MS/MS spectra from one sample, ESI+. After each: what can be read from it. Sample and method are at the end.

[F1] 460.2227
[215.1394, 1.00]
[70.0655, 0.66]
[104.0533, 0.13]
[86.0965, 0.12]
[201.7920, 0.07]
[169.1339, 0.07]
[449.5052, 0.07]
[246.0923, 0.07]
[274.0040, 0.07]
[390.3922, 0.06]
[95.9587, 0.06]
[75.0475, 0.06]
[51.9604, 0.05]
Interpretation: Ion C19H34N5O6S+, likely [M+H]+ of C19H33N5O6S; structure open. Retention 1.5 min.
Chance of each structure for C19H33N5O6S [M+H]+: CSCCC(N)C(=O)NC(CC(N)=O)C(=O)N1CCCC1C(=O)NC(C(=O)O)C(C)C (in silico) 0.14 | none of these 0.86
Fragment ions: m/z 246.0923 C17H12NO+ | m/z 215.1394 C10H19N2O3+ | m/z 169.1339 C9H17N2O+ | m/z 104.0533 C4H10NS+ | m/z 86.0965 C5H12N+ | m/z 70.0655 C4H8N+

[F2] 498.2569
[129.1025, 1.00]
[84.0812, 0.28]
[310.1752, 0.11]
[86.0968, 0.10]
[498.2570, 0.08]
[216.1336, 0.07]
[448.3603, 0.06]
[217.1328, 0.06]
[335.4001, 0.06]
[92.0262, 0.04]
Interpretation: Tentatively CC(O)C(N)C(=O)NC(CO)C(=O)NC(CCCCN)C(=O)NC(Cc1ccc(O)cc1)C(=O)O or a related isomer (C22H35N5O8, [M+H]+). Likely class: Polypeptides. Retention 1.9 min.
Chance of each structure for C22H35N5O8 [M+H]+: CC(O)C(N)C(=O)NC(CO)C(=O)NC(CCCCN)C(=O)NC(Cc1ccc(O)cc1)C(=O)O 0.23 | CC(O)C(NC(=O)C(N)CO)C(=O)NC(CCCCN)C(=O)NC(Cc1ccc(O)cc1)C(=O)O (in silico) 0.08 | none of these 0.69
Fragment ions: m/z 498.2570 C22H36N5O8+ (precursor) | m/z 216.1336 C9H18N3O3+ | m/z 129.1025 C6H13N2O+ | m/z 86.0968 C5H12N+ | m/z 84.0812 C5H10N+

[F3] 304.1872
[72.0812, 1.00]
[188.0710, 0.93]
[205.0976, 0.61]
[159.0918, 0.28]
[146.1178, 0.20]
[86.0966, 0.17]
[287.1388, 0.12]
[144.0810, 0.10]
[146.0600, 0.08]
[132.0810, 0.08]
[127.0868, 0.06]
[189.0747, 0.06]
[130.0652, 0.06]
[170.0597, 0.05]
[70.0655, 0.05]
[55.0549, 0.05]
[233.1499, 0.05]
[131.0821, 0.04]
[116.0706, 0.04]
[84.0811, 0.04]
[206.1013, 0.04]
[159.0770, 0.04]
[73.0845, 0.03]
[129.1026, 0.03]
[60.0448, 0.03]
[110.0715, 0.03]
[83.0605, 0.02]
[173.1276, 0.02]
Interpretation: Ion C13H26N3O5+, likely [M+H]+ of C13H25N3O5; structure open. Likely class: Polypeptides. A better scan would help confirm this. Retention 2.2 min.
Fragment ions: m/z 233.1499 C10H21N2O4+ (C3H5NO lost) | m/z 205.0976 C11H13N2O2+ (C2H13NO3 lost) | m/z 159.0918 C10H11N2+ | m/z 146.1178 C7H16NO2+ | m/z 146.0600 C9H8NO+ | m/z 144.0810 C10H10N+ | m/z 132.0810 C9H10N+ | m/z 131.0821 C5H11N2O2+ | m/z 130.0652 C9H8N+ | m/z 127.0868 C6H11N2O+ | m/z 116.0706 C5H10NO2+ | m/z 86.0966 C5H12N+ | m/z 84.0811 C5H10N+ | m/z 72.0812 C4H10N+ | m/z 70.0655 C4H8N+ | m/z 55.0549 C4H7+

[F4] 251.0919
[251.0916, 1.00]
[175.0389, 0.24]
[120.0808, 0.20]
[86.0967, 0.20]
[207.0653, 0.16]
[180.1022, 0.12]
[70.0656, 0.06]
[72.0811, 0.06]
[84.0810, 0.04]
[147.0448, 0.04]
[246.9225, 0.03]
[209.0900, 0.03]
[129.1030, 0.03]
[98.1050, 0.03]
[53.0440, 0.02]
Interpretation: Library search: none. No formula scored well. Fragments with one fitting formula: 129.1030 C6H13N2O+, 120.0808 C8H10N+, 86.0967 C5H12N+, 84.0810 C5H10N+, 72.0811 C4H10N+, 70.0656 C4H8N+. Retention 2.3 min.

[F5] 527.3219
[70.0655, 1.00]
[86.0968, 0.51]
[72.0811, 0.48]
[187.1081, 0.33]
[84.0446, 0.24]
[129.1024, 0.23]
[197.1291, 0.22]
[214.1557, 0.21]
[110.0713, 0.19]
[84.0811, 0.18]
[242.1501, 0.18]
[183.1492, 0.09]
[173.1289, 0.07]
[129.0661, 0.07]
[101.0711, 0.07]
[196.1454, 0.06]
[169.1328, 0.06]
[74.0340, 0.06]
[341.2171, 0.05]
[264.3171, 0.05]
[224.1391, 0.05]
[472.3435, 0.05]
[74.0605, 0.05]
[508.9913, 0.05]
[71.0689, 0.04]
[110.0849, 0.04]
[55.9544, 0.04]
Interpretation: Ion C24H43N6O7+, likely [M+H]+ of C24H42N6O7; structure open. Retention 2.3 min.
Fragment ions: m/z 242.1501 C11H20N3O3+ | m/z 224.1391 C11H18N3O2+ | m/z 214.1557 C10H20N3O2+ | m/z 197.1291 C10H17N2O2+ | m/z 196.1454 C10H18N3O+ | m/z 187.1081 C8H15N2O3+ | m/z 183.1492 C10H19N2O+ | m/z 173.1289 C8H17N2O2+ | m/z 129.1024 C6H13N2O+ | m/z 129.0661 C5H9N2O2+ | m/z 110.0713 C5H8N3+ | m/z 101.0711 C4H9N2O+ | m/z 86.0968 C5H12N+ | m/z 84.0811 C5H10N+ | m/z 84.0446 C4H6NO+ | m/z 74.0605 C3H8NO+ | m/z 72.0811 C4H10N+ | m/z 70.0655 C4H8N+

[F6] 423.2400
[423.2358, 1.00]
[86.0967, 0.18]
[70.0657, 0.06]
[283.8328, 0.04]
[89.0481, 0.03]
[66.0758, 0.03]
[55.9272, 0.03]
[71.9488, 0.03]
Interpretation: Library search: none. No formula scored well. Fragments with one fitting formula: 86.0967 C5H12N+, 70.0657 C4H8N+. Retention 4.1 min.

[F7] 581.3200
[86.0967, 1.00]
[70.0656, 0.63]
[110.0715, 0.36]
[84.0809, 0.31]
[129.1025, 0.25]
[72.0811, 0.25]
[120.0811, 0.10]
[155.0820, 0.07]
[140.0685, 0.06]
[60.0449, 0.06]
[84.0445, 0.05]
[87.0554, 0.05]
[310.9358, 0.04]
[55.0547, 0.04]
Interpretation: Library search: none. No formula scored well. Fragments with one fitting formula: 155.0820 C7H11N2O2+, 129.1025 C6H13N2O+, 120.0811 C8H10N+, 110.0715 C5H8N3+, 86.0967 C5H12N+, 84.0809 C5H10N+, 84.0445 C4H6NO+, 72.0811 C4H10N+, 70.0656 C4H8N+, 60.0449 C2H6NO+. Retention 4.1 min.

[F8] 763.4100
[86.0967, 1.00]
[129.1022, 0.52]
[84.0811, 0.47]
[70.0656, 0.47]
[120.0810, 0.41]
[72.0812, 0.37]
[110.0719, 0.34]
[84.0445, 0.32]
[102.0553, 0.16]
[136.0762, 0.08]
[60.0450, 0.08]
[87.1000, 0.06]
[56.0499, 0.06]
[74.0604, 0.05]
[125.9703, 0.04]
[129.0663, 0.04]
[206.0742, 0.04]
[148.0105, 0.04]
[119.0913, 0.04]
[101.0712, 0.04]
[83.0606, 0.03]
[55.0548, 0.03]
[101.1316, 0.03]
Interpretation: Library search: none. No formula scored well. Fragments with one fitting formula: 136.0762 C8H10NO+, 129.1022 C6H13N2O+, 120.0810 C8H10N+, 102.0553 C4H8NO2+, 86.0967 C5H12N+, 84.0811 C5H10N+, 84.0445 C4H6NO+, 74.0604 C3H8NO+, 72.0812 C4H10N+, 70.0656 C4H8N+, 60.0450 C2H6NO+, 56.0499 C3H6N+. Retention 4.4 min.

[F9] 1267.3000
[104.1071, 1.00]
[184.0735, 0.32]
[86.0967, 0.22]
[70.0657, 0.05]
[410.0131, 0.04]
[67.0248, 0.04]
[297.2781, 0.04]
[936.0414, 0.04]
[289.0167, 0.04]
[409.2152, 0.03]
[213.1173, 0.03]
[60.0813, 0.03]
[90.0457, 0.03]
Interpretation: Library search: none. No formula scored well. Fragments with one fitting formula: 104.1071 C5H14NO+, 86.0967 C5H12N+. Retention 6.2 min.

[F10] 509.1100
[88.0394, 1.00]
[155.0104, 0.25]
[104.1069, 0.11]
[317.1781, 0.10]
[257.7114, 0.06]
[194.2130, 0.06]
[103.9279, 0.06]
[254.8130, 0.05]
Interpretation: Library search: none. No formula scored well. Fragments with one fitting formula: 104.1069 C5H14NO+, 88.0394 C3H6NO2+. Retention 7.0 min.

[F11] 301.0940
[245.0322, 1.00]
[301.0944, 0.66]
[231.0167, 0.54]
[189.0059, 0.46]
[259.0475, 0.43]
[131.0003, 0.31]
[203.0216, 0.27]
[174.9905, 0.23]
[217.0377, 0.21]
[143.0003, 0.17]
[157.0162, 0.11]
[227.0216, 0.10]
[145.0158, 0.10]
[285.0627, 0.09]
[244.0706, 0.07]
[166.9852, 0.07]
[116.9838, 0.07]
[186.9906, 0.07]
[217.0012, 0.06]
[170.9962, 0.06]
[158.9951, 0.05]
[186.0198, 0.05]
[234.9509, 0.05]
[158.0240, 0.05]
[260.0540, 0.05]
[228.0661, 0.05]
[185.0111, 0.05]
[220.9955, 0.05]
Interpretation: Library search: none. No formula scored well. Precursor loses C3H6 to 259.0475, C4H8 to 245.0322. Retention 7.1 min.

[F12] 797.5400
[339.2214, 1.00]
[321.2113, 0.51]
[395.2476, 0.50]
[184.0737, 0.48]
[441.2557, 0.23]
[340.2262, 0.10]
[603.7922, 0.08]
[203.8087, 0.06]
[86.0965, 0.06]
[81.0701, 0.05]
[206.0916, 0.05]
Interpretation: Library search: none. No formula scored well. Fragments with one fitting formula: 86.0965 C5H12N+, 81.0701 C6H9+. Retention 7.9 min.

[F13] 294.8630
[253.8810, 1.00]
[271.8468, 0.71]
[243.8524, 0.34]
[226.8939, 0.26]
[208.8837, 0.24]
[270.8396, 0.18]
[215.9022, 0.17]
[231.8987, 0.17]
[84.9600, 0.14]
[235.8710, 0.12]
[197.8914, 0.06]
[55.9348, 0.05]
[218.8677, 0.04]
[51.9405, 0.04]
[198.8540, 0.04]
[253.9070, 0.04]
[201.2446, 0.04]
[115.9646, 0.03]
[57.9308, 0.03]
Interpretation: Reads as inorganic or metal-containing ion. Retention 12.0 min.

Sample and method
Species: Mus musculus
Instrument: Q Exactive
Sample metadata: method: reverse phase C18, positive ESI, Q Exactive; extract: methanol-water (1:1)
Dataset: ABX 3D Mouse Plates 1-16
